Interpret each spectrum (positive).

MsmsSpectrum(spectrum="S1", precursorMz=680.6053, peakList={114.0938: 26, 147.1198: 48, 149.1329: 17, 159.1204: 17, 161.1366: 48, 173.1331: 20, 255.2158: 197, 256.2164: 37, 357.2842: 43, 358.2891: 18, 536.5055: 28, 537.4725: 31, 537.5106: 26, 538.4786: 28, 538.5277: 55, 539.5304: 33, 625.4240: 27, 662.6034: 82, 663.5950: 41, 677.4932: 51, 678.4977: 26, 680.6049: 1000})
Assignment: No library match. Formula: undetermined. Small ions: 173.1331 C13H17+, 149.1329 C11H17+. Elutes at 9.7 min.

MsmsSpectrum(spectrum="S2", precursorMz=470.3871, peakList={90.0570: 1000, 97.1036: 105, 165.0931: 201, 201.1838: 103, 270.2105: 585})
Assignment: Best ion formula, uncertain: C27H52NO5+. This scan alone may not settle the call. Elutes at 8.5 min.

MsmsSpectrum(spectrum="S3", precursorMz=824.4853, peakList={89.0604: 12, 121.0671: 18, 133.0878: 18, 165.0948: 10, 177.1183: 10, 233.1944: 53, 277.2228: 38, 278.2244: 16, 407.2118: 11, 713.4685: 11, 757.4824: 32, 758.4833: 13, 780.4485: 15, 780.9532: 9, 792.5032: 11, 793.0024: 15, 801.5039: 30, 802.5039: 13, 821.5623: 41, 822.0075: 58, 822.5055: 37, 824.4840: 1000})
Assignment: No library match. Formula: undetermined. Small ions: 133.0878 C6H13O3+, 89.0604 C4H9O2+. Commonly read as 133.0878 (polyethylene glycol unit), 89.0604 (polyethylene glycol unit), though other structures fit. Elutes at 8.8 min.

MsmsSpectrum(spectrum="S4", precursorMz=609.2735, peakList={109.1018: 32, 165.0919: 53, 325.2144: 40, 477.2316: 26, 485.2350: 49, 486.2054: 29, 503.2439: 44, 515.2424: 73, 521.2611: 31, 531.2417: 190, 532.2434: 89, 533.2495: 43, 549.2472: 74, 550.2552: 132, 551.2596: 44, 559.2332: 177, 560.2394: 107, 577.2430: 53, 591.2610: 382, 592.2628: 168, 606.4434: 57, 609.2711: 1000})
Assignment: Best ion formula, uncertain: C35H37N4O6+. Elutes at 8.0 min.

MsmsSpectrum(spectrum="S5", precursorMz=676.4990, peakList={89.0608: 314, 121.0661: (308, "C8H9O+"), 133.0874: 1000, 165.0929: (421, "C10H13O2+"), 177.1122: 605, 221.1518: 271, 233.1933: 187, 265.1736: 158, 277.2176: (364, "C18H29O2+"), 333.2795: (286, "C22H37O2+"), 349.2162: 158, 351.2259: 268, 353.2680: 398, 367.1977: (742, "C16H31O9+"), 368.1976: 248, 373.2114: (214, "C15H33O10+"), 491.2880: (239, "C24H43O10+"), 547.3455: 330, 548.3514: 191, 603.4106: 333, 659.4747: (236, "C36H67O10+ loss of NH3"), 676.5010: (433, "precursor")})
Assignment: Best ion formula, uncertain: C36H70NO10+. Elutes at 7.7 min.

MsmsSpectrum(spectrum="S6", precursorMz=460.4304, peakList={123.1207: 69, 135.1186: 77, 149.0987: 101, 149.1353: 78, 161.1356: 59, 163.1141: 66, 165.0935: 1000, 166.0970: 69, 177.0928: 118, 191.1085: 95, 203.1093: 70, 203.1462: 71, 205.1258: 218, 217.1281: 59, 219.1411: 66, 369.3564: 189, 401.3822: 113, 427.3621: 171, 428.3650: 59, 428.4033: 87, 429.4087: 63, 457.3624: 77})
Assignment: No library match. Formula: undetermined. Small ions: 135.1186 C10H15+. Elutes at 8.1 min.

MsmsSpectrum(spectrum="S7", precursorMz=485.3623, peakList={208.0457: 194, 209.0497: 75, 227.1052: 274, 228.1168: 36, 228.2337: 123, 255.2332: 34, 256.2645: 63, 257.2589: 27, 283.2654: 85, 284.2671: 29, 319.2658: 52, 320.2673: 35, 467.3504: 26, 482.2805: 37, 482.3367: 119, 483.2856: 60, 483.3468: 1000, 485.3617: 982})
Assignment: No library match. Tentative formulas, best first: C26H49N2O6+ 0.09. Elutes at 8.4 min.

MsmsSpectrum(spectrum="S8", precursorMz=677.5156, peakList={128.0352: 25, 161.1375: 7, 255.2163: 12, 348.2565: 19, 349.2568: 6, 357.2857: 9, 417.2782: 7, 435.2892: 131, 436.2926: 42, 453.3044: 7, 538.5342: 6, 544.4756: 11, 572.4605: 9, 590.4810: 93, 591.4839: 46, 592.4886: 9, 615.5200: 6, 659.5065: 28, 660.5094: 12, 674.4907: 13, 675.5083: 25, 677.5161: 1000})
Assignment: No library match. Formula: undetermined. Losses from the precursor: H2O to 659.5065. Small ions: 128.0352 C5H6NO3+. Elutes at 10.0 min.

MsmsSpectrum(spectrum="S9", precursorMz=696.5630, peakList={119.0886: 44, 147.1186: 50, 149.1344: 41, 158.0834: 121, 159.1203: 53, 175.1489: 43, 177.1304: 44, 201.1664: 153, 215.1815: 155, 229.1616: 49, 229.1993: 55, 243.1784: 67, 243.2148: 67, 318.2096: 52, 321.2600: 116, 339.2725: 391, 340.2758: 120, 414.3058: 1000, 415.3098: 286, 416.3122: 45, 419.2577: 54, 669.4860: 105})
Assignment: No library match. Formula: undetermined. Small ions: 158.0834 C7H12NO3+, 147.1186 C11H15+. Elutes at 10.0 min.

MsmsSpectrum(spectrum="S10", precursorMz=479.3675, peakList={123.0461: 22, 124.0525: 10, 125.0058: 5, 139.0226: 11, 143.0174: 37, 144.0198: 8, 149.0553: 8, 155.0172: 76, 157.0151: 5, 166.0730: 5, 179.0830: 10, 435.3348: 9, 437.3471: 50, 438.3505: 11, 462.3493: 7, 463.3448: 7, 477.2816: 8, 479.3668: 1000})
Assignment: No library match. Tentative formulas, best first: C28H51N2O2S+ 0.47. Elutes at 8.2 min.

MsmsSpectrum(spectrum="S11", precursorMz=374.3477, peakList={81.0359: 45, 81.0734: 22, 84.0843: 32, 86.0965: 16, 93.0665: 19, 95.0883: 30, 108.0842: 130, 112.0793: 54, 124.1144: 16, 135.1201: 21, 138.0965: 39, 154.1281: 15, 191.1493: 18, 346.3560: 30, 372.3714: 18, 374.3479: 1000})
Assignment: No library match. Formula: undetermined. Losses from the precursor: CO to 346.3560. Small ions: 86.0965 C5H12N+. Elutes at 9.3 min.

MsmsSpectrum(spectrum="S12", precursorMz=681.4548, peakList={351.2235: 8, 353.2640: 7, 355.1995: (5, "C15H31O9+"), 367.1948: (18, "C23H27O4+"), 681.4551: (1000, "precursor")})
Assignment: Best ion formula, uncertain: C36H66NaO10+. Another ion of the same compound would help confirm this. Elutes at 7.7 min.

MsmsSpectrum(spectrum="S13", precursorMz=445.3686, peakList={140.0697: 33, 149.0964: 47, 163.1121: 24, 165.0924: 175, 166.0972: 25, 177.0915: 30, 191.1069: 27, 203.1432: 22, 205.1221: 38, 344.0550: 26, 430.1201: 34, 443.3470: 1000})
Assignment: The ion is C29H49O3+. This scan alone may not settle the call. Much of the strong signal is not assigned to this ion. Elutes at 8.3 min.

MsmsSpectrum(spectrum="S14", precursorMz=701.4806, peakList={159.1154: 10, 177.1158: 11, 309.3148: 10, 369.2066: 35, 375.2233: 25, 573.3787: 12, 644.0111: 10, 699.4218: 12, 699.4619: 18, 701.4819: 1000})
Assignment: Best ion formula, uncertain: C36H70NaO11+. Another ion of the same compound would help confirm this. Elutes at 8.3 min.

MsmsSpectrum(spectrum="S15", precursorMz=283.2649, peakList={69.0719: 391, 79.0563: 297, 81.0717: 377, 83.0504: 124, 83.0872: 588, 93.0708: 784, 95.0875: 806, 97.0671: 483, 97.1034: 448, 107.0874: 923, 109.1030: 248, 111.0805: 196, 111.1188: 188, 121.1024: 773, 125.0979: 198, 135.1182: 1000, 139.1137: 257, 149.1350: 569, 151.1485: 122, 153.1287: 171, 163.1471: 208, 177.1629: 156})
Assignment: Best ion formula, uncertain: C18H35O2+. May be an in-source fragment. Much of the strong signal is not assigned to this ion. Elutes at 8.3 min.

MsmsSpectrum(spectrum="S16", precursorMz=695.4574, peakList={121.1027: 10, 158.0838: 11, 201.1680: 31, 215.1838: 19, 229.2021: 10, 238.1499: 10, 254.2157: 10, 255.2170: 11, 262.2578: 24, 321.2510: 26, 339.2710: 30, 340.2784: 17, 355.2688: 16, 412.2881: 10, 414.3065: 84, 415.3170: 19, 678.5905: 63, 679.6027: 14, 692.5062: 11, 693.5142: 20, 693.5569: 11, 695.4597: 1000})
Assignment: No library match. Formula: undetermined. Small ions: 121.1027 C9H13+. Elutes at 9.3 min.

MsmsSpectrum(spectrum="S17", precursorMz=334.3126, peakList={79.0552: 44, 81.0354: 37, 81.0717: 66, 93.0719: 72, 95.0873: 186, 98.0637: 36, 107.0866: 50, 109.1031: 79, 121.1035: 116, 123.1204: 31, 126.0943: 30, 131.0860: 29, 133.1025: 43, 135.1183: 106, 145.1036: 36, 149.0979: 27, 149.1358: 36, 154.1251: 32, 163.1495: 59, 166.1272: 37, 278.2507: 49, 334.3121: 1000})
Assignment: Best ion formula, uncertain: C22H40NO+. Elutes at 8.4 min.

MsmsSpectrum(spectrum="S18", precursorMz=512.3869, peakList={95.0834: 60, 109.1032: 64, 142.0288: 1000, 143.0320: 89, 147.1193: 126, 161.1327: (60, "C12H17+"), 201.1717: 55, 203.1754: 55, 257.2513: 99, 345.2165: 63, 369.2166: 65, 369.3551: (130, "C27H45+"), 373.2752: 77, 375.2199: 160})
Assignment: Best ion formula, uncertain: C29H55NO4P+. Elutes at 8.2 min.
Candidates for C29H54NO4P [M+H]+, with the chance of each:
- 0.12 CC(C)CCCC(C)C1CCC2C3CCC4CC(NCCOP(=O)(O)O)CCC4(C)C3CCC12C (in silico)
- 0.04 CC(C)CCCC(C)C1CCC2C3CCC4CC(OP(=O)(O)OCCN)CCC4(C)C3CCC12C (in silico)
- 0.84 not listed

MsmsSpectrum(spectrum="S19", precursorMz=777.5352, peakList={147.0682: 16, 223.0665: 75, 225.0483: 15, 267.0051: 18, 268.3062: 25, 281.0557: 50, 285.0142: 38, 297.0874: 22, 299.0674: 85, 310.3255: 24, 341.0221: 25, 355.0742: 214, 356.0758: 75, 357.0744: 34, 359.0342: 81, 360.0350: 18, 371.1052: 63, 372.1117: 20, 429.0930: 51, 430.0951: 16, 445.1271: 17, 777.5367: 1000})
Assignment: Likely siloxane background ion. Elutes at 9.7 min.

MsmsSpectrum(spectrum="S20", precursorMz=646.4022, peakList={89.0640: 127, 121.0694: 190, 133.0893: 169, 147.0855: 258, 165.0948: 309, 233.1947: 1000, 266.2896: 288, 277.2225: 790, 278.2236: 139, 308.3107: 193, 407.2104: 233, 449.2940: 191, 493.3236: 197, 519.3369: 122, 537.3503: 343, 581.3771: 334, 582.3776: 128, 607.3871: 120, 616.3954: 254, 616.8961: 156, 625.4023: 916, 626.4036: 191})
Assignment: Best ion formula, uncertain: C29H60NO14+. This spectrum alone may not be enough to confirm it. Elutes at 9.0 min.

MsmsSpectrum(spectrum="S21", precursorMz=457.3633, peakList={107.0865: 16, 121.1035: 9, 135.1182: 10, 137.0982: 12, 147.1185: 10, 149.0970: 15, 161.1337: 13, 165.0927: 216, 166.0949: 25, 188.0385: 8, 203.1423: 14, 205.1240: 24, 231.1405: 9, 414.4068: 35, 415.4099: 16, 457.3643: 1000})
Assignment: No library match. Tentative formulas, best first: C25H49N2O5+ 0.17. Small ions: 161.1337 C12H17+, 107.0865 C8H11+. Elutes at 8.4 min.

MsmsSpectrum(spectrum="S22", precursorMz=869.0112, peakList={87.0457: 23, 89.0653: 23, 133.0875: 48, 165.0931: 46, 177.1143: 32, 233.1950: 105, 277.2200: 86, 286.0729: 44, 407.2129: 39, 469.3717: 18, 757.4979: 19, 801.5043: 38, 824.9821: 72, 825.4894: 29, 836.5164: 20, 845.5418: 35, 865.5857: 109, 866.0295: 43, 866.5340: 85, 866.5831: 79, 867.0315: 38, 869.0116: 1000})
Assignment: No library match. Formula: undetermined. Small ions: 165.0931 C10H13O2+, 133.0875 C6H13O3+. Commonly read as 133.0875 (polyethylene glycol unit), though other structures fit. Elutes at 8.7 min.

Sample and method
Species: Homo sapiens
Acquired on: maXis
Preparation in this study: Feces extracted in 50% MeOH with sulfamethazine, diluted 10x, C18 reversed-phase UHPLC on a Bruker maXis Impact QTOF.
This injection: method: C18 RP-UHPLC, Bruker maXis Impact; material: feces; clinical group: HIV infection with opioid and methamphetamine addiction; extract: 50% methanol; treatment: with buffer
Title: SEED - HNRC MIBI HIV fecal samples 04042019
Tags: CMI, SEED, HIV, fecal, Human
